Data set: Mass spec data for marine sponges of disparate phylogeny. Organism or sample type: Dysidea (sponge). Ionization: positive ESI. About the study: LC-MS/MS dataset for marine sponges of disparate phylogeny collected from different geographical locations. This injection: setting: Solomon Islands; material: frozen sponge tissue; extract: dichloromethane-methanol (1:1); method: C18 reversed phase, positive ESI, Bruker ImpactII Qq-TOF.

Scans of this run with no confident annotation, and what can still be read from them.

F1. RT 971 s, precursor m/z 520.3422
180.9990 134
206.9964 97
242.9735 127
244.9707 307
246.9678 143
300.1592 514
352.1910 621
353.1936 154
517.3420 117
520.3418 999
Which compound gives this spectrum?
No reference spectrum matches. Formula: undetermined.

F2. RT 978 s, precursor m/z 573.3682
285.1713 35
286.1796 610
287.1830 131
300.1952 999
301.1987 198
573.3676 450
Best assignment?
Ion formula probably C36H49N2O4+.
Annotated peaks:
  286.1796 C18H24NO2+
  300.1952 C19H26NO2+
  573.3676 C36H49N2O4+ (precursor)

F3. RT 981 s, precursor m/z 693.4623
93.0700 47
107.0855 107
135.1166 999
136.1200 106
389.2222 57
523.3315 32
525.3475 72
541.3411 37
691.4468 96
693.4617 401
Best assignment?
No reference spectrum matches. Formula: undetermined. Low-mass fragments fit 107.0855 C8H11+.

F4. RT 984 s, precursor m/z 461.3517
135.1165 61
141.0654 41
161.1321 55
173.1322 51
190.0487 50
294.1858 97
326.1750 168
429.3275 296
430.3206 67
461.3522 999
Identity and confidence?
Ion formula probably C31H45N2O+.
Annotated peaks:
  161.1321 C12H17+
  173.1322 C13H17+
  294.1858 C20H24NO+ loss of C11H21N
  429.3275 C30H41N2+ loss of CH4O
  461.3522 C31H45N2O+ (precursor)

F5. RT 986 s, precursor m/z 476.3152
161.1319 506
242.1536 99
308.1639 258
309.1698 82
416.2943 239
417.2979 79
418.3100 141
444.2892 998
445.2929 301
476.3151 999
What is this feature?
Ion formula probably C31H42NO3+.
Annotated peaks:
  161.1319 C12H17+
  242.1536 C16H20NO+
  308.1639 C20H22NO2+ loss of C11H20O
  416.2943 C29H38NO+ loss of C2H4O2
  418.3100 C29H40NO+ loss of C2H2O2
  444.2892 C30H38NO2+ loss of CH4O
  476.3151 C31H42NO3+ (precursor)

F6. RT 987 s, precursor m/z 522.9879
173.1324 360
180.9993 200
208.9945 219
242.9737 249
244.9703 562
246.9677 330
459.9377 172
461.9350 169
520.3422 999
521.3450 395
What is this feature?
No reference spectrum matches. Formula: undetermined. Low-mass fragments fit 173.1324 C13H17+.

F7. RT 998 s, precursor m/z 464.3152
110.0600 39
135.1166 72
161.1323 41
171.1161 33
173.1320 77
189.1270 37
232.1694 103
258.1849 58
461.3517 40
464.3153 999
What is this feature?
Likely formula C30H41NO3 ([M+H]+, ion C30H42NO3+).
Annotated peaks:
  110.0600 C6H8NO+
  161.1323 C12H17+
  171.1161 C13H15+
  173.1320 C13H17+
  189.1270 C13H17O+
  232.1694 C15H22NO+
  258.1849 C17H24NO+
  464.3153 C30H42NO3+ (precursor)

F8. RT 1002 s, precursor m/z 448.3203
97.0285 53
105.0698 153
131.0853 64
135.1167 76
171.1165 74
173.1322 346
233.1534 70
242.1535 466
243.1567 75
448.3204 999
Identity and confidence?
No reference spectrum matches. Tentative formulas, best first: C30H42NO2+ (91% of fragment height). Under C30H42NO2+: fragment formulas: 242.1535 C16H20NO+, 233.1534 C15H21O2+, 173.1322 C13H17+, 171.1165 C13H15+, 131.0853 C10H11+, 105.0698 C8H9+, 97.0285 C5H5O2+.

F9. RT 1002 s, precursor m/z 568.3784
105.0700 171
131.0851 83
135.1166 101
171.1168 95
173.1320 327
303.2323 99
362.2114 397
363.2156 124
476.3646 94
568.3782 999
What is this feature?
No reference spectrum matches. Formula: undetermined. Low-mass fragments fit 173.1320 C13H17+, 171.1168 C13H15+, 131.0851 C10H11+, 105.0700 C8H9+.

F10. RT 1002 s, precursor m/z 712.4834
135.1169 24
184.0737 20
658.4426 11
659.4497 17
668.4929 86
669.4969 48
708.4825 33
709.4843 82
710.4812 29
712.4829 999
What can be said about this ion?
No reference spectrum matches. Formula: undetermined. Mass differences fit CO2 to 668.4929.

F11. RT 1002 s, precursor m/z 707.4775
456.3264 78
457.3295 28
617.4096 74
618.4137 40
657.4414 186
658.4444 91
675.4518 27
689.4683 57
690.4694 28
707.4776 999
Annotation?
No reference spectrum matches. Formula: undetermined. Mass differences fit H2O to 689.4683, CH4O to 675.4518.

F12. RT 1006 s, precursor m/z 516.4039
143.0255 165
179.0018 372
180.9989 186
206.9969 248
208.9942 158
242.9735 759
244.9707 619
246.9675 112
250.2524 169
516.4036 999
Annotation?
Ion formula C32H54NO4+; adduct and structure open. This scan alone may not settle the call. Much of the strong signal is not assigned to this ion.

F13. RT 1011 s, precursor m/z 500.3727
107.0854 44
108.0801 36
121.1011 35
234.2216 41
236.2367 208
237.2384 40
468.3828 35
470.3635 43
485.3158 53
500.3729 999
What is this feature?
Ion formula probably C31H50NO4+.
Annotated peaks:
  107.0854 C8H11+
  108.0801 C7H10N+
  234.2216 C16H28N+
  236.2367 C16H30N+
  470.3635 C30H48NO3+ loss of CH2O
  500.3729 C31H50NO4+ (precursor)

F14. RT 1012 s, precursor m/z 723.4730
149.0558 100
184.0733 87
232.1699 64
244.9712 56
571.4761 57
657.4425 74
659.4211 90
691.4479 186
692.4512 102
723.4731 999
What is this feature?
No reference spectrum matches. Formula: undetermined. Mass differences fit CH4O to 691.4479.

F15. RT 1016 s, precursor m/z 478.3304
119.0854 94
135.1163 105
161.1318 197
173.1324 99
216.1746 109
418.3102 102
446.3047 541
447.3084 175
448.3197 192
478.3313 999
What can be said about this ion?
Ion formula probably C31H44NO3+.
Chance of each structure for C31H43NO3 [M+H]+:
  0.08 COC(=O)C12CCC(C)C(C)C1C1=CCC3C4(C)C(C#N)=CC(C)(CO)C4=CCC3(C)C1(C)CC2
  0.04 COC(=O)C12CCC(C)(C)CC1C1=CCC3C4(C)C=C(C#N)C(=O)C(C)C4CCC3(C)C1(C)CC2
  0.88 none of these
Annotated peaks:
  119.0854 C9H11+
  161.1318 C12H17+
  173.1324 C13H17+
  216.1746 C15H22N+
  418.3102 C29H40NO+ loss of C2H4O2
  446.3047 C30H40NO2+ loss of CH4O
  448.3197 C30H42NO2+ loss of CH2O
  478.3313 C31H44NO3+ (precursor)

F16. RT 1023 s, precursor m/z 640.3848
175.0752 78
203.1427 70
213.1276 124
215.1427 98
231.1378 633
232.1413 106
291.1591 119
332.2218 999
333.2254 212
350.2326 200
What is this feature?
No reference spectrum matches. Tentative formulas, best first: C37H54NO8+ (95% of fragment height).

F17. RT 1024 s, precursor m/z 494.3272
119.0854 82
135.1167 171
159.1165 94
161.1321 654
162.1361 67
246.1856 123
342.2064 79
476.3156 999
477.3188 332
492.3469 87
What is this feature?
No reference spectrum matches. Formula: undetermined. Mass differences fit H2O to 476.3156. Low-mass fragments fit 161.1321 C12H17+, 159.1165 C12H15+, 119.0854 C9H11+.

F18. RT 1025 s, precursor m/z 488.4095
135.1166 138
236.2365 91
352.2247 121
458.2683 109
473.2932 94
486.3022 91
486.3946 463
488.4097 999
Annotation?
Ion formula probably C31H54NO3+.

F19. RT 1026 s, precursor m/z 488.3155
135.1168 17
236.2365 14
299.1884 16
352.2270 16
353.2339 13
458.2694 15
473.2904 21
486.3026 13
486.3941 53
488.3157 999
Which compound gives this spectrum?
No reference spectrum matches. Formula: undetermined.

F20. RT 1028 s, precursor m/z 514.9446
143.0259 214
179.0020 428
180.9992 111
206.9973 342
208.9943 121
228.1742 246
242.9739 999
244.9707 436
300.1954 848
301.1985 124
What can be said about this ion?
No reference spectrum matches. Formula: undetermined.

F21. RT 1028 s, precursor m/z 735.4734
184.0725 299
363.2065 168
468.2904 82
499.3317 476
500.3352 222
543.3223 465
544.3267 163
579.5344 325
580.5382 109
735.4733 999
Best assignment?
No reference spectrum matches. Formula: undetermined.

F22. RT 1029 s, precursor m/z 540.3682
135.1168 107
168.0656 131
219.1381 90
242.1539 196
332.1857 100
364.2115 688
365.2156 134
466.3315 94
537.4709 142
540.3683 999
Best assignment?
Ion formula probably C33H50NO5+.
Annotated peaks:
  168.0656 C8H10NO3+
  219.1381 C14H19O2+
  242.1539 C16H20NO+
  332.1857 C19H26NO4+
  364.2115 C20H30NO5+ loss of C13H20
  466.3315 C30H44NO3+ loss of C3H6O2
  540.3683 C33H50NO5+ (precursor)

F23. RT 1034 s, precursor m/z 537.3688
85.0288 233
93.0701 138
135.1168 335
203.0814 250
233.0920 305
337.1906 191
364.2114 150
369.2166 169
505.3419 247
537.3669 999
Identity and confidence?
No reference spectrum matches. Formula: undetermined. Mass differences fit CH4O to 505.3419. Low-mass fragments fit 93.0701 C7H9+, 85.0288 C4H5O2+.

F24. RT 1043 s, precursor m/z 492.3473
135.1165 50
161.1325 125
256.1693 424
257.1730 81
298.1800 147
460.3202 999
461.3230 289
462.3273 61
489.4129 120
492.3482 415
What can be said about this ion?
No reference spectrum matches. Tentative formulas, best first: C32H46NO3+ (68% of fragment height). Under C32H46NO3+: peaks explained: 460.3202 C31H42NO2+, 298.1800 C19H24NO2+, 256.1693 C17H22NO+, 161.1325 C12H17+. Mass differences fit CH4O to 460.3202.

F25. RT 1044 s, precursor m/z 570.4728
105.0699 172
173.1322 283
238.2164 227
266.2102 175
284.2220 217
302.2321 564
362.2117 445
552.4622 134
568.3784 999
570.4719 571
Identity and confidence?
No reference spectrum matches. Formula: undetermined. Mass differences fit H2O to 552.4622. Low-mass fragments fit 173.1322 C13H17+, 105.0699 C8H9+.

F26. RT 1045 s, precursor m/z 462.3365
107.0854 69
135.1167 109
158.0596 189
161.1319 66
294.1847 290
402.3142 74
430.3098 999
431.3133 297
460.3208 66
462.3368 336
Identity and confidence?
Ion formula probably C31H44NO2+.
Annotated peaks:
  107.0854 C8H11+
  158.0596 C10H8NO+
  161.1319 C12H17+
  294.1847 C20H24NO+ loss of C11H20O
  402.3142 C29H40N+ loss of C2H4O2
  430.3098 C30H40NO+ loss of CH4O
  462.3368 C31H44NO2+ (precursor)

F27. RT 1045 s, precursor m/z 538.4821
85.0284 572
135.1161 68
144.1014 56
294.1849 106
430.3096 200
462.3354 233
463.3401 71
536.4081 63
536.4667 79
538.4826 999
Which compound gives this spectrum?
Ion formula C33H64NO4+; adduct and structure open.

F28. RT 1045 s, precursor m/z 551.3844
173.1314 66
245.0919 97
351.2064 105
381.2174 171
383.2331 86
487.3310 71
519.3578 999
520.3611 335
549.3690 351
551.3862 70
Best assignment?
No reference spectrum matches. Formula: undetermined. Mass differences fit CH4O to 519.3578. Low-mass fragments fit 173.1314 C13H17+.

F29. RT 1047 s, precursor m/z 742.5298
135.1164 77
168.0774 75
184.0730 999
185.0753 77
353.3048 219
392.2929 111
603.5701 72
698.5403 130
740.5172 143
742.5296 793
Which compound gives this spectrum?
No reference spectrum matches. Formula: undetermined. Mass differences fit CO2 to 698.5403.

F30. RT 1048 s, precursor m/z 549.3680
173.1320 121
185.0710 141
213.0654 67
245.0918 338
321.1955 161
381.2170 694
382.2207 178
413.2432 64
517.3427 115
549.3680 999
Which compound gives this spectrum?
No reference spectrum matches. Tentative formulas, best first: C34H49N2O4+ (81% of fragment height). Mass differences fit CH4O to 517.3427. Low-mass fragments fit 173.1320 C13H17+.
